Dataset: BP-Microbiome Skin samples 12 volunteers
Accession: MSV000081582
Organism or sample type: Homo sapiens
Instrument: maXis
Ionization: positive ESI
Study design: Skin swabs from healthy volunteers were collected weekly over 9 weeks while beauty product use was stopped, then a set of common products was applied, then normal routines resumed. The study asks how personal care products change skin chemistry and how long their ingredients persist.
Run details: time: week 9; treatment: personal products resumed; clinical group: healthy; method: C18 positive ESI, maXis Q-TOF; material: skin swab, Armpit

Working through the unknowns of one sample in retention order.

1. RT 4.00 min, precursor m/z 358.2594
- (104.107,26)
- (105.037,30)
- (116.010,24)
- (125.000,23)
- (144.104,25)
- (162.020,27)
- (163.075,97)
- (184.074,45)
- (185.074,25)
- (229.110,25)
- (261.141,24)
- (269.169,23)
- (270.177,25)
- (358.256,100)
Small ions: 104.107 C5H14NO+. Possible markers: 104.107 (choline). No formula scored well. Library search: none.

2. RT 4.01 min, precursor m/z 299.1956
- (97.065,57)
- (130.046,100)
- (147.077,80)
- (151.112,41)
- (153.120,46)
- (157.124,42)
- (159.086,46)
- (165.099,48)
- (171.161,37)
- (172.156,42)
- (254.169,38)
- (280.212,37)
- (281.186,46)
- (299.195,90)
Best ion formula, uncertain: C15H27N2O4+. A better scan would help confirm this.

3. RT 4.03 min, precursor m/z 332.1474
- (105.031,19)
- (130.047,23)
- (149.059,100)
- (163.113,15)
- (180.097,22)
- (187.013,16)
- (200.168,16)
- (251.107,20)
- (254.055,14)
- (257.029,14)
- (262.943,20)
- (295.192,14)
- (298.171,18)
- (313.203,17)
Best ion formula, uncertain: C18H22NO5+. A better scan would help confirm this.

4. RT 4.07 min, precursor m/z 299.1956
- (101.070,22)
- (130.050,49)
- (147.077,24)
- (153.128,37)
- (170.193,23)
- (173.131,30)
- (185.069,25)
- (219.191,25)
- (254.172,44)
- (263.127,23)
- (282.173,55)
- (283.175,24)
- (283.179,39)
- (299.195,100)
Best ion formula, uncertain: C15H27N2O4+.

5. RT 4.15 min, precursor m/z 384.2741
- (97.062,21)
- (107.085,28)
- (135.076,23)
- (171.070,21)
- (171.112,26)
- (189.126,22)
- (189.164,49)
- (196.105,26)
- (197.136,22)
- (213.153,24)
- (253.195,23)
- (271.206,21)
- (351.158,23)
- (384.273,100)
Best ion formula, uncertain: C21H38NO5+. A better scan would help confirm this. Some main peaks are unassigned, so the spectrum may be mixed.

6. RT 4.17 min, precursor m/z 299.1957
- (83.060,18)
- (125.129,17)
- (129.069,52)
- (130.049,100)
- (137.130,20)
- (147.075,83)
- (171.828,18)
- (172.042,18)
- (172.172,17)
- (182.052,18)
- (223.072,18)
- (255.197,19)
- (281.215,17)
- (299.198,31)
Ion C15H27N2O4+, likely [M+H]+ of C15H26N2O4; structure open.

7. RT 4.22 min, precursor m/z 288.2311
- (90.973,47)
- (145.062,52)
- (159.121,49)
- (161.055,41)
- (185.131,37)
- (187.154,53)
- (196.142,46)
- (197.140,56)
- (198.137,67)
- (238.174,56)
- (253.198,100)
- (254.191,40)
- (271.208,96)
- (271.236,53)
Best ion formula, uncertain: C19H30NO+. A better scan would help confirm this. Some main peaks are unassigned, so the spectrum may be mixed.

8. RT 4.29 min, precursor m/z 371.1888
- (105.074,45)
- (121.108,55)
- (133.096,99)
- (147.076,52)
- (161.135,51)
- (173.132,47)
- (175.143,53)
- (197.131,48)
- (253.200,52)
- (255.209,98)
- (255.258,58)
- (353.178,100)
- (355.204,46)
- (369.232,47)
Best ion formula, uncertain: C19H31O5S+. Some main peaks are unassigned, so the spectrum may be mixed.

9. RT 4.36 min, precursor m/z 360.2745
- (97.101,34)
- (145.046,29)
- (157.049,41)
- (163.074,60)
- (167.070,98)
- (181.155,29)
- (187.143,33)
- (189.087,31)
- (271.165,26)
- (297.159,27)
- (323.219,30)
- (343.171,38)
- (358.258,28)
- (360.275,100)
Best ion formula, uncertain: C19H38NO5+. Some main peaks are unassigned, so the spectrum may be mixed.

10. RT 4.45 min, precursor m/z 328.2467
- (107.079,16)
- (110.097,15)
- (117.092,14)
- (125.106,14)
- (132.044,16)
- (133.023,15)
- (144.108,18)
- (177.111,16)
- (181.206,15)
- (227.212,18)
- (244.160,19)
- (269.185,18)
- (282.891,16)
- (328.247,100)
Best ion formula, uncertain: C18H34NO4+. A better scan would help confirm this.

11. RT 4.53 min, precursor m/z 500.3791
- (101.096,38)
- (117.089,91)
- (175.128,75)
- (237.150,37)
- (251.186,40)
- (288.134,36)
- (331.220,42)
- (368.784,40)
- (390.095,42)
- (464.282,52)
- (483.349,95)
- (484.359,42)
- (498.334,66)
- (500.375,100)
Best ion formula, uncertain: C24H54NO9+. Some main peaks are unassigned, so the spectrum may be mixed.

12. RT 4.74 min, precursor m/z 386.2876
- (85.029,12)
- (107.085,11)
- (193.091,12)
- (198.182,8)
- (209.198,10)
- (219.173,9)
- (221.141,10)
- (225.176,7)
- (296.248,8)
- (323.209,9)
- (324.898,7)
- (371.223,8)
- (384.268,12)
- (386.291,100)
Best ion formula, uncertain: C21H40NO5+. A better scan would help confirm this.

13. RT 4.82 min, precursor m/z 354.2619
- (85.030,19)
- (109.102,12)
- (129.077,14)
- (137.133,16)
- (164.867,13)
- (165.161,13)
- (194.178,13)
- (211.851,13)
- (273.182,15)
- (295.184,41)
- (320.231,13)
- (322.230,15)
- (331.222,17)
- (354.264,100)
Best ion formula, uncertain: C20H36NO4+. A better scan would help confirm this. Some main peaks are unassigned, so the spectrum may be mixed.

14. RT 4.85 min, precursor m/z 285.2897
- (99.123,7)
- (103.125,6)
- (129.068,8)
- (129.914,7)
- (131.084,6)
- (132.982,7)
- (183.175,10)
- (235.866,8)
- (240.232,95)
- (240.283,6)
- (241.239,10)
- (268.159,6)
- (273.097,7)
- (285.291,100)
Best ion formula, uncertain: C17H37N2O+.
Fragment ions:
- m/z 183.175 C12H23O+
- m/z 240.232 C15H30NO+
- m/z 285.291 C17H37N2O+ precursor
Possible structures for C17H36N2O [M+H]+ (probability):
- N-[3-(Dimethylamino)propyl]dodecanamide, CCCCCCCCCCCC(=O)NCCCN(C)C: 0.08
- N-[2-(dimethylamino)ethyl]tridecanamide, CCCCCCCCCCCCC(=O)NCCN(C)C: 0.07
- N-[3-(ethylamino)propyl]dodecanamide, CCCCCCCCCCCC(=O)NCCCNCC: 0.04
- something else: 0.81

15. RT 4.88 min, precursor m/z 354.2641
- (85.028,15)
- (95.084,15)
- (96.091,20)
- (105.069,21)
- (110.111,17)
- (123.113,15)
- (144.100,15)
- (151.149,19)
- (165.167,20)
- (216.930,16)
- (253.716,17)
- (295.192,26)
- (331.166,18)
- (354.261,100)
Best ion formula, uncertain: C20H36NO4+. Some main peaks are unassigned, so the spectrum may be mixed.

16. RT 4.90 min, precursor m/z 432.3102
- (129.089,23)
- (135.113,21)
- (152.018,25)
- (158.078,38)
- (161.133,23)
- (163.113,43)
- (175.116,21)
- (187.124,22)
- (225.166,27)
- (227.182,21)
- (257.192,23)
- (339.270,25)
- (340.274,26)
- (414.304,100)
Best ion formula, uncertain: C26H42NO4+. Some main peaks are unassigned, so the spectrum may be mixed.

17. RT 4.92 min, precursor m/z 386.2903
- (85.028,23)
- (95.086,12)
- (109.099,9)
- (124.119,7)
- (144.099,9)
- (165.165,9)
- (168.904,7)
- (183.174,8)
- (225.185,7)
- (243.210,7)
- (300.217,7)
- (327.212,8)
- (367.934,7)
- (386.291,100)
Best ion formula, uncertain: C21H40NO5+.

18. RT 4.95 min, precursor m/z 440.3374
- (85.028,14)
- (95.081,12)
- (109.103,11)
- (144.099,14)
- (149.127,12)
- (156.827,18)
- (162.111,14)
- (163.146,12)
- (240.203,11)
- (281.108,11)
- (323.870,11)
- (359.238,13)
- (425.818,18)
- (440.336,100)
Best ion formula, uncertain: C25H46NO5+.

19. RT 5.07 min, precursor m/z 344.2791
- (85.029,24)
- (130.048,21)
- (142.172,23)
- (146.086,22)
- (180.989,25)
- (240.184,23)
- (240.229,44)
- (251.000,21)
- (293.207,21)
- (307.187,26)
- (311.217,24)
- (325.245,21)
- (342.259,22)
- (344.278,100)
Best ion formula, uncertain: C19H38NO4+. Some main peaks are unassigned, so the spectrum may be mixed.

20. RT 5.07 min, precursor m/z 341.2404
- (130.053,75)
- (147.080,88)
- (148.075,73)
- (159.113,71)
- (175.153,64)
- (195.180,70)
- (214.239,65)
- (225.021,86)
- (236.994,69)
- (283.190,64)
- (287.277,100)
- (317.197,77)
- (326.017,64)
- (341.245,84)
Ion formula C18H33N2O4+; adduct and structure open. A better scan would help confirm this. Some main peaks are unassigned, so the spectrum may be mixed.

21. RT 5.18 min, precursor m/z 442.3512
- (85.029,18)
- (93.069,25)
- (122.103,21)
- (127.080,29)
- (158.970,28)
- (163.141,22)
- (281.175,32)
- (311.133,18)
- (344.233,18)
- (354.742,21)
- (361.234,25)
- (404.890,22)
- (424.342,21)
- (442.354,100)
Neutral losses: H2O to 424.342. Small ions: 85.029 C4H5O2+. No formula scored well. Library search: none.

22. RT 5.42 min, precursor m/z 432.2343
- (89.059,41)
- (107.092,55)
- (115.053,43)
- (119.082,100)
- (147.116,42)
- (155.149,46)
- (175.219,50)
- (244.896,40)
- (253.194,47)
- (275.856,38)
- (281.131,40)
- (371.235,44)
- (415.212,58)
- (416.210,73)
Ion formula C24H34NO6+; adduct and structure open. A better scan would help confirm this. Some main peaks are unassigned, so the spectrum may be mixed.

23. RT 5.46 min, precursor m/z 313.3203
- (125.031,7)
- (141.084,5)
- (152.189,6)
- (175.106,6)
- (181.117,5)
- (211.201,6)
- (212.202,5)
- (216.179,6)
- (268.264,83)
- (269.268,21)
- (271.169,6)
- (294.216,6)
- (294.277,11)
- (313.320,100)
Ion C19H41N2O+, likely [M+H]+ of C19H40N2O; structure open. A better scan would help confirm this.
Fragment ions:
- m/z 212.202 C13H26NO+
- m/z 268.264 C17H34NO+
- m/z 313.320 C19H41N2O+ precursor

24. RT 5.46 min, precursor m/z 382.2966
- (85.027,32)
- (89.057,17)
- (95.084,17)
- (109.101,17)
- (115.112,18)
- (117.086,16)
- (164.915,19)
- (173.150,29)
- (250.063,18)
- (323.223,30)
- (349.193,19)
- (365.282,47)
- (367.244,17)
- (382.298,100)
Best ion formula, uncertain: C22H40NO4+. A better scan would help confirm this. Some main peaks are unassigned, so the spectrum may be mixed.

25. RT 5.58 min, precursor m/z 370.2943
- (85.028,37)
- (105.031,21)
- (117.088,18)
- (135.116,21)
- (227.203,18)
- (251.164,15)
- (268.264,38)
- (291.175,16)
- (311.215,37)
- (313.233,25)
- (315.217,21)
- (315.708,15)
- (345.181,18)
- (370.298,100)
Best ion formula, uncertain: C21H40NO4+. Some main peaks are unassigned, so the spectrum may be mixed.

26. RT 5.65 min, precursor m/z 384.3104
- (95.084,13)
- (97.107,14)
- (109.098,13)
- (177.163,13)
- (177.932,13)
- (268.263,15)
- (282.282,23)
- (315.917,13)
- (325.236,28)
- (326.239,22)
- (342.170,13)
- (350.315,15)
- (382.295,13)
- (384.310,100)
Best ion formula, uncertain: C22H42NO4+. Some main peaks are unassigned, so the spectrum may be mixed.

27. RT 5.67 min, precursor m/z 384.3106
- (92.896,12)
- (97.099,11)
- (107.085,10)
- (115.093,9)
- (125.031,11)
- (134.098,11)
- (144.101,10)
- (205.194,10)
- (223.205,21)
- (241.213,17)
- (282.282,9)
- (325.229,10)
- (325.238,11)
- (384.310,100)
Best ion formula, uncertain: C22H42NO4+.

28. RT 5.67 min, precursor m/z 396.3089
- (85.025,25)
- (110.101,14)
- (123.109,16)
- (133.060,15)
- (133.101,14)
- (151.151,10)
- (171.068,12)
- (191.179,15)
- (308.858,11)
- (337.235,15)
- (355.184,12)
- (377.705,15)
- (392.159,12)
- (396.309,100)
Best ion formula, uncertain: C23H42NO4+. A better scan would help confirm this.

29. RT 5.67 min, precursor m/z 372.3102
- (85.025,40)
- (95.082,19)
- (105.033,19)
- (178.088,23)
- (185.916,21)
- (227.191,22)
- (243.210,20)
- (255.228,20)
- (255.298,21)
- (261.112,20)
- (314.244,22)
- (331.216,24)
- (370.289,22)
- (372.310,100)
Best ion formula, uncertain: C21H42NO4+. A better scan would help confirm this.
